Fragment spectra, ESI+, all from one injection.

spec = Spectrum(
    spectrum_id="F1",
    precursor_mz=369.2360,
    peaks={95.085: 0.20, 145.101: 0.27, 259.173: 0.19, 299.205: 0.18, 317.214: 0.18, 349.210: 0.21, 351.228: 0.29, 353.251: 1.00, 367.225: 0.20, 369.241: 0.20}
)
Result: Precursor loses H2O to 351.228. It comes off at 277 s.

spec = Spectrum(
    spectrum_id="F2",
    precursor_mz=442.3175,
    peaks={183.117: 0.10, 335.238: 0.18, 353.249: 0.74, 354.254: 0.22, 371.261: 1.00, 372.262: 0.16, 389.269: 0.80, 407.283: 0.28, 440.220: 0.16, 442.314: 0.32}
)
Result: Precursor loses H2O + NH3 to 407.283. Tentatively CC(CCC(=O)O)C1CCC2C3C(O)C(O)C4CC(O)CCC4(C)C3CC(O)C12C (C24H40O6, [M+NH4]+). Class: Steroids and steroid derivatives. It comes off at 258 s.
Candidates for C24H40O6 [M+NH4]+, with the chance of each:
  CC(CCC(=O)O)C1CCC2C3C(O)C(O)C4CC(O)CCC4(C)C3CC(O)C12C, p=0.63
  CC(CCC(=O)O)C1CCC2C3C(O)CC4(O)CC(O)CCC4(C)C3CC(O)C12C, p=0.04
  2b-Hydroxycholate, CC(CCC(=O)O)C1CCC2C3C(O)CC4CC(O)C(O)CC4(C)C3CC(O)C12C, p=0.03
  none of these, p=0.30

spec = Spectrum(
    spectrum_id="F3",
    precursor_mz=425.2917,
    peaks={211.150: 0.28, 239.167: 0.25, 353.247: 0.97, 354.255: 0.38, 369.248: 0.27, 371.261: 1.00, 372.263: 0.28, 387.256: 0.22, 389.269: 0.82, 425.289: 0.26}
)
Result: Precursor loses 2 H2O to 389.269, 3 H2O to 371.261. It comes off at 229 s.

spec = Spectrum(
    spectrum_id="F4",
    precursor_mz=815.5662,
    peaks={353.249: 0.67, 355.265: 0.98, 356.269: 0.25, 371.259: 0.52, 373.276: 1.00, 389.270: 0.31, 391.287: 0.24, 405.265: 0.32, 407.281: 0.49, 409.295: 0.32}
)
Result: Unknown. It comes off at 328 s.

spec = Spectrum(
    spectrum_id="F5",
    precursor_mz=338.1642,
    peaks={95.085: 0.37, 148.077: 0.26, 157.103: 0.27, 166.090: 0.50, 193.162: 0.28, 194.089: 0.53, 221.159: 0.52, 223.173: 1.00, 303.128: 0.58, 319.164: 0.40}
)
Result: Precursor loses H2O + NH3 to 303.128. It comes off at 225 s.

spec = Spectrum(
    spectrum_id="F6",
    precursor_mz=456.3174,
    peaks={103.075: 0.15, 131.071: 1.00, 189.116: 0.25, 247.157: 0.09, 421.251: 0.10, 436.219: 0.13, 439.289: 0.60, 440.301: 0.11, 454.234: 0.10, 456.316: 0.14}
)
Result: Precursor loses NH3 to 439.289. Tentative composition C21H46NO9+. This spectrum alone may not be enough to confirm it. It comes off at 288 s.

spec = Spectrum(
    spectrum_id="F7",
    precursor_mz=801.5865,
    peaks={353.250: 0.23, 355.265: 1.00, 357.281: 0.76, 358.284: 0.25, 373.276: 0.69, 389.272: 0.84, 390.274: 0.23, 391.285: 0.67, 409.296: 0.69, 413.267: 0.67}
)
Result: Tentative composition C48H81O9+. It comes off at 357 s.

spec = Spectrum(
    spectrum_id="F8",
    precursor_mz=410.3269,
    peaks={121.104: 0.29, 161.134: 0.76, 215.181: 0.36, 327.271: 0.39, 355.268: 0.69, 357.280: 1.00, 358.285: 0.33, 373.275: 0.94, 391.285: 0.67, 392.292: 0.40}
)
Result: Ion formula C24H44NO4+; adduct and structure open. It comes off at 350 s.

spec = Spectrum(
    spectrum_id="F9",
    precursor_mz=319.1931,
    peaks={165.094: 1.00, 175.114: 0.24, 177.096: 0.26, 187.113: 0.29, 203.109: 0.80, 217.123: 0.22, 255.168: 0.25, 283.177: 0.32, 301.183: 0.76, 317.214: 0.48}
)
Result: Precursor loses H2O to 301.183. It comes off at 336 s.

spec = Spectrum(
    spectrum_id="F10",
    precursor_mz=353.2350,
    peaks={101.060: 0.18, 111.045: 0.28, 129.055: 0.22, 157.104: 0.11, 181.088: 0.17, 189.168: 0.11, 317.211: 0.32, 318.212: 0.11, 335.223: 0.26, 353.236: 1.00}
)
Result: Assigned ions: 317.211 C20H29O3+, 111.045 C6H7O2+. Ion C20H33O5+, likely [M+H]+ of C20H32O5; structure open. It comes off at 249 s.

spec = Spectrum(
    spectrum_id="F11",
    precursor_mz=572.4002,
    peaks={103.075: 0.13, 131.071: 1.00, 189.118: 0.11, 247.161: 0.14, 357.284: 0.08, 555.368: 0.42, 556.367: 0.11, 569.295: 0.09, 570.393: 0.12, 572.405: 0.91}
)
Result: Ion C27H58NO11+, likely [M+NH4]+ of C27H54O11; structure open. This scan alone may not settle the call. It comes off at 347 s.

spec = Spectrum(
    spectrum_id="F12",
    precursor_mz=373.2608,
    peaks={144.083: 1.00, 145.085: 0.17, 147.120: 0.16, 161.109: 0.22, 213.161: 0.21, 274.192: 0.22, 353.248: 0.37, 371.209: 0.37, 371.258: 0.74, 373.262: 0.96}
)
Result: Ion formula C21H33N4O2+; adduct and structure open. This scan alone may not settle the call. It comes off at 228 s.

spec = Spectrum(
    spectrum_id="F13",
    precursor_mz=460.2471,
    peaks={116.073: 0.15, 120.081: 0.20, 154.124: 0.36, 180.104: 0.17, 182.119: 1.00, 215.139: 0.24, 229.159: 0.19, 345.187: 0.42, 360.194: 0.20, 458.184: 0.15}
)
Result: Tentative composition C24H34N3O6+. Another ion of the same compound would help confirm this. It comes off at 217 s.

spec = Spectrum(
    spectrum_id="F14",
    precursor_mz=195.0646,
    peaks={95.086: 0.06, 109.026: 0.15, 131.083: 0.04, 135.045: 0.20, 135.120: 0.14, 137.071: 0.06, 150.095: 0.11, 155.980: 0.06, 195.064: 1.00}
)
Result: Precursor loses C2H4O2 to 135.045. Tentative composition C8H12NaO4+. This scan alone may not settle the call. It comes off at 195 s.

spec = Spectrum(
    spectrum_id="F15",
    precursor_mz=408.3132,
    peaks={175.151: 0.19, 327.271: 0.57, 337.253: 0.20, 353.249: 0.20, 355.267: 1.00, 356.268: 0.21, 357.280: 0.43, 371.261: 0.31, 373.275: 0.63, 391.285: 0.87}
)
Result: Precursor loses NH3 to 391.285, H2O + NH3 to 373.275. Main product ions: 391.285 C24H39O4+, 373.275 C24H37O3+, 355.267 C24H35O2+. Ion C24H42NO4+, likely [M+NH4]+ of C24H38O4; structure open. Class: Steroids and steroid derivatives. It comes off at 359 s.
Candidates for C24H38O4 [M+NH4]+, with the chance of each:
  3a,7k-chenodeoxy-cholic-acid, CC(CCC(=O)O)C1CCC2C3C(=O)CC4CC(O)CCC4(C)C3CCC12C, p=0.07
  12-Ketolithocholic acid, CC(CCC(=O)O)C1CCC2C3CCC4CC(O)CCC4(C)C3CC(=O)C12C, p=0.03
  none of these, p=0.90

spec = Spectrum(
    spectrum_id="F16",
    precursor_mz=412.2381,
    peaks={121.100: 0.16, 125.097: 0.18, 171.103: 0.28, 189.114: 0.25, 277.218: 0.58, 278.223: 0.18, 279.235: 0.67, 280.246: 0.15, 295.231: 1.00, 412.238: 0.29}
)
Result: No annotation. It comes off at 233 s.

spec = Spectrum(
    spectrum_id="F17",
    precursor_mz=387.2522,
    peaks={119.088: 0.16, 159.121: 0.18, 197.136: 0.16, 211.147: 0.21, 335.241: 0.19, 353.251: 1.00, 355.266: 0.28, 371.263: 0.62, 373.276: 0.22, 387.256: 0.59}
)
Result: Ion formula C24H35O4+; adduct and structure open. May be an in-source fragment. It comes off at 299 s.

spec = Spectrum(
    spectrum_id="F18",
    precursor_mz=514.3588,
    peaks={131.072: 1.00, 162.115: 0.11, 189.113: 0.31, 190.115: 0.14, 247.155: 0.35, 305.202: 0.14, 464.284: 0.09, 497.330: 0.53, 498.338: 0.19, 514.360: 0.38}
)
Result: Precursor loses NH3 to 497.330. It comes off at 318 s.

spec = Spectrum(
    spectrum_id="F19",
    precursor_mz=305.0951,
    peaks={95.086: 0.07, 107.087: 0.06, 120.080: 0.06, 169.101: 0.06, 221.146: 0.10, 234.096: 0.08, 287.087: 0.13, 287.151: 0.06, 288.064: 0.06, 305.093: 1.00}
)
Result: Small ions: 107.087 C8H11+, 95.086 C7H11+. It comes off at 227 s.

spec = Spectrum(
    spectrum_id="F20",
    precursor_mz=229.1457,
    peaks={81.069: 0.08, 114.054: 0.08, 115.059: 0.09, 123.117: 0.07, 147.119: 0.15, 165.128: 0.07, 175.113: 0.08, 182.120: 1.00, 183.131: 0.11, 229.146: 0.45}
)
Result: Tentative composition C12H21O4+. This scan alone may not settle the call. Some main peaks are unassigned, so the spectrum may be mixed. It comes off at 204 s.

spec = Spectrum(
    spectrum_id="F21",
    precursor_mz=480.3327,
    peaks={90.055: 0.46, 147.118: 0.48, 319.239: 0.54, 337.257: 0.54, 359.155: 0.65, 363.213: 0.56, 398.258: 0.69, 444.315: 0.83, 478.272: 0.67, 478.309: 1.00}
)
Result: Precursor loses 2 H2O to 444.315. Tentative composition C27H46NO6+. This scan alone may not settle the call. It comes off at 277 s.

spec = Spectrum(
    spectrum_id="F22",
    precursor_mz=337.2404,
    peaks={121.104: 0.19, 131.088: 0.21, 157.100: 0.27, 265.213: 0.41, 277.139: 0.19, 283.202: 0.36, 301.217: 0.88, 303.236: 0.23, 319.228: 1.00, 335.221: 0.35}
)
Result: Tentative composition C20H33O4+. It comes off at 296 s.

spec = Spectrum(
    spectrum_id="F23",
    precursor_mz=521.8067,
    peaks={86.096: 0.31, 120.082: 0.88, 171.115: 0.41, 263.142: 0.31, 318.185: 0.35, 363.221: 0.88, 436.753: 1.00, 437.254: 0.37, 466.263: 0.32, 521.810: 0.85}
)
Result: Small ions: 120.082 C8H10N+, 86.096 C5H12N+. Possible markers: 120.082 (phenylalanine immonium), 86.096 (leucine or isoleucine immonium). It comes off at 208 s.

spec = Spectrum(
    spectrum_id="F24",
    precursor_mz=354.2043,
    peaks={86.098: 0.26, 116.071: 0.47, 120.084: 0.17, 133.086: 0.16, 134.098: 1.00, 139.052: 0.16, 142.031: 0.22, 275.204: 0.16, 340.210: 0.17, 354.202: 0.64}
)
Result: Tentative composition C17H28N3O5+. Another ion of the same compound would help confirm this. It comes off at 195 s.

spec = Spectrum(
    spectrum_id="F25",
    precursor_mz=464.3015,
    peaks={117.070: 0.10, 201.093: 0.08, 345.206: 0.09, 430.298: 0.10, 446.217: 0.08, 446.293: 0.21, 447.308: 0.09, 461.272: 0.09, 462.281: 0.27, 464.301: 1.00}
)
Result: Precursor loses H2O to 446.293. Tentative composition C26H42NO6+. Another ion of the same compound would help confirm this. It comes off at 260 s.

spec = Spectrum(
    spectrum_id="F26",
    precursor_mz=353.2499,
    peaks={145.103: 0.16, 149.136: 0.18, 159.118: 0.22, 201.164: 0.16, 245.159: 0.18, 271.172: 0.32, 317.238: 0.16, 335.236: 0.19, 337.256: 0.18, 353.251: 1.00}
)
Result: Peaks explained: 335.236 C24H31O+, 271.172 C18H23O2+, 159.118 C12H15+, 145.103 C11H13+. Tentative composition C24H33O2+. It comes off at 315 s.

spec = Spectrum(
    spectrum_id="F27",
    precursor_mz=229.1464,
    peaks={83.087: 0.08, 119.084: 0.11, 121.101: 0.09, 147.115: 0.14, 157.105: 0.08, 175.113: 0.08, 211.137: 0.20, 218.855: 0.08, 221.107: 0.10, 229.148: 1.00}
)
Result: Precursor loses H2O to 211.137. Small ions: 83.087 C6H11+. It comes off at 256 s.

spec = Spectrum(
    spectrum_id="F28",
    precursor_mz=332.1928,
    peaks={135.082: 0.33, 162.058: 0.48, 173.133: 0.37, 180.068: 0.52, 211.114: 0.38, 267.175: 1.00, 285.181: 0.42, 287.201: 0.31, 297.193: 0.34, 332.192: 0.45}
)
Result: Small ions: 173.133 C13H17+. It comes off at 247 s.

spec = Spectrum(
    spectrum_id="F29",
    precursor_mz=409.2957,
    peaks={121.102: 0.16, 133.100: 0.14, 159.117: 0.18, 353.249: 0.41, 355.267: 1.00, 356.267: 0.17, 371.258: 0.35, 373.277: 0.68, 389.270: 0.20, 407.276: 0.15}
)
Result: Precursor loses 2 H2O to 373.277, 3 H2O to 355.267. Assigned ions: 373.277 C24H37O3+, 355.267 C24H35O2+, 159.117 C12H15+, 121.102 C9H13+. [M+H]+ of C24H40O5; probably Muricholic acid, CC(CCC(=O)O)C1CCC2C3C(O)C(O)C4CC(O)CCC4(C)C3CCC12C or a near isomer. It comes off at 307 s.
Candidates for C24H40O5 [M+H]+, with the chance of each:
  Muricholic acid, CC(CCC(=O)O)C1CCC2C3C(O)C(O)C4CC(O)CCC4(C)C3CCC12C, p=0.17
  3alpha,11beta,12beta-Trihydroxy-5beta-cholan-24-oic Acid, CC(CCC(=O)O)C1CCC2C3CCC4CC(O)CCC4(C)C3C(O)C(O)C12C, p=0.04
  3beta,5alpha,6beta-Trihydroxycholan-24-oic Acid, CC(CCC(=O)O)C1CCC2C3CC(O)C4(O)CC(O)CCC4(C)C3CCC12C, p=0.03
  none of these, p=0.76

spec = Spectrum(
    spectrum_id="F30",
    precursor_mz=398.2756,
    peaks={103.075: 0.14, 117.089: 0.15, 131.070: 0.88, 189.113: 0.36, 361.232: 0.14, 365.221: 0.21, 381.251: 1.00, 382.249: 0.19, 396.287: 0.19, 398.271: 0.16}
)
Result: Precursor loses NH3 to 381.251. It comes off at 254 s.

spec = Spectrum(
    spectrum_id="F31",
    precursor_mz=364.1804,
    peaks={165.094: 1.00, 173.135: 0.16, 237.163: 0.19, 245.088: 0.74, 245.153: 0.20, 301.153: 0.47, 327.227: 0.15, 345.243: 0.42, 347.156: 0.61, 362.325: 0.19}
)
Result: Precursor loses NH3 to 347.156. Ion formula C16H30NO6S+; adduct and structure open. This scan alone may not settle the call. It comes off at 299 s.

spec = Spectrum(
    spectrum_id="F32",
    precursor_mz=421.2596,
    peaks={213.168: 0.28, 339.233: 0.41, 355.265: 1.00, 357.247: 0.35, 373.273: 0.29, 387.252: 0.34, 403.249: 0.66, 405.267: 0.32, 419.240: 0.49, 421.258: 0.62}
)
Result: Precursor loses H2O to 403.249, CH2O2 + H2O to 357.247. Main product ions: 403.249 C24H35O5+, 357.247 C23H33O3+, 339.233 C23H31O2+. Tentative composition C24H37O6+. It comes off at 347 s.

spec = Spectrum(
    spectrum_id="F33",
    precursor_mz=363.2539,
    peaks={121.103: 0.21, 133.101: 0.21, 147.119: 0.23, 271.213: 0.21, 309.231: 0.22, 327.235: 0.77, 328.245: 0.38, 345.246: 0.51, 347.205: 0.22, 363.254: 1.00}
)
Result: Precursor loses H2O to 345.246, 2 H2O to 327.235. Ion formula C22H35O4+; adduct and structure open. It comes off at 276 s.

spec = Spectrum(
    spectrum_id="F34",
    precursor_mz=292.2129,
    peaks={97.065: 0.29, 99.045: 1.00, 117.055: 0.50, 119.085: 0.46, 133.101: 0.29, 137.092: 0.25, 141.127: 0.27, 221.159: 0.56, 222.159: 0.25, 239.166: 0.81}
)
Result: Tentatively the lipid FA 14:1;O3 (C14H26O5, [M+NH4]+). This scan alone may not settle the call. It comes off at 207 s.

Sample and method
Organism or sample type: Mus musculus
Instrument: maXis
Extract: ethanol-water (9:1)
Treatment: high-fat diet
Time: 11 months
Genotype: Cd8a knockout
Strain: C57Bl/6
Method: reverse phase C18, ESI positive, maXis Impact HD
Material: feces
Antibiotics: none
Health: NASH, HCC, CD8KO
Data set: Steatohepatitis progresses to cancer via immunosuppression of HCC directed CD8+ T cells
